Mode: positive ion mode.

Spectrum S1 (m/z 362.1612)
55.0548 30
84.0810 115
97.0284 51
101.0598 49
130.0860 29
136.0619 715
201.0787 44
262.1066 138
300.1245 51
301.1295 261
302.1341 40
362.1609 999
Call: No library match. No confident formula. By mass alone: 136.0619 C5H6N5+, 101.0598 C5H9O2+, 97.0284 C5H5O2+, 84.0810 C5H10N+. Commonly read as 136.0619 (protonated adenine), 84.0810 (lysine or pipecolate immonium), though other structures fit. Retention time: 0.5 min.

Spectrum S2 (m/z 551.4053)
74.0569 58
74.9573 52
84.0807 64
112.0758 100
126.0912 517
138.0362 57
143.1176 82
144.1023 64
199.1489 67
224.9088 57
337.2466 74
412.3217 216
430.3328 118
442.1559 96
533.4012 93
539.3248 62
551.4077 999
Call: Ion formula probably C31H55N2O6+. Confidence 0.75. Retention time: 4.1 min.
Assigned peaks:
- m/z 551.4077 precursor
- m/z 430.3328 C27H44NO3+
- m/z 199.1489 C15H19+
- m/z 144.1023 C7H14NO2+
- m/z 143.1176 C7H15N2O+
- m/z 126.0912 C7H12NO+
- m/z 112.0758 C6H10NO+
- m/z 84.0807 C5H10N+
Possible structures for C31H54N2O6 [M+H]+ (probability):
- Murecholamide, CC(=O)N(O)CCCCCNC(=O)CCC(C)C1CCC2C3C(O)CC4CC(O)CCC4(C)C3CC(O)C12C (0.13)
- CC(CCC(=O)NCCC(N)CCCC(=O)O)C1CCC2C3C(O)CC4CC(O)CCC4(C)C3CC(O)C12C (0.11)
- none of these (0.76)

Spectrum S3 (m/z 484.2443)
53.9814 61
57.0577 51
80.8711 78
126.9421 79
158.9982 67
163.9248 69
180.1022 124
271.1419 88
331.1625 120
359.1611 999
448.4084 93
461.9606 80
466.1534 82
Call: C26H34N3O6+; most likely C26H33N3O6 as [M+H]+. No structure assigned. Likely class: Tetrapyrroles and derivatives. This scan alone may not settle the call. Confidence 0.88. Retention time: 4.2 min.
Assigned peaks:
- m/z 359.1611 C19H23N2O5+
- m/z 180.1022 C10H14NO2+

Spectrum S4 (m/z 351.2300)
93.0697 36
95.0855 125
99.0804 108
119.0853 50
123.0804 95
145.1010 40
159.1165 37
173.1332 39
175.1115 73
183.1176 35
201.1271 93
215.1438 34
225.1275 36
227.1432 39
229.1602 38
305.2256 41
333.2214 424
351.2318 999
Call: Ion formula probably C24H31O2+. Confidence 0.80. Retention time: 5.4 min.
Assigned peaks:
- m/z 351.2318 precursor
- m/z 333.2214 C24H29O+ (loss of H2O)
- m/z 305.2256 C23H29+ (loss of CH2O2)
- m/z 227.1432 C16H19O+
- m/z 225.1275 C16H17O+
- m/z 215.1438 C15H19O+
- m/z 201.1271 C14H17O+
- m/z 183.1176 C14H15+
- m/z 175.1115 C12H15O+
- m/z 173.1332 C13H17+
- m/z 159.1165 C12H15+
- m/z 145.1010 C11H13+
- m/z 123.0804 C8H11O+
- m/z 119.0853 C9H11+
- m/z 99.0804 C6H11O+
- m/z 95.0855 C7H11+
- m/z 93.0697 C7H9+

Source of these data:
Organism or sample type: Mus musculus
MS platform: Q Exactive
Treatment: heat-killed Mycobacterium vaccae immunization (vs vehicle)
Material: feces
Method: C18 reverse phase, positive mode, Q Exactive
Strain: C57BL/6N
Social defeat: SHC
Setting: normal light:dark cycle
Latitude and longitude as deposited: 40.10 N, 107.25 W
Time: day 48
Title: ONR Primary - Stool
Accession: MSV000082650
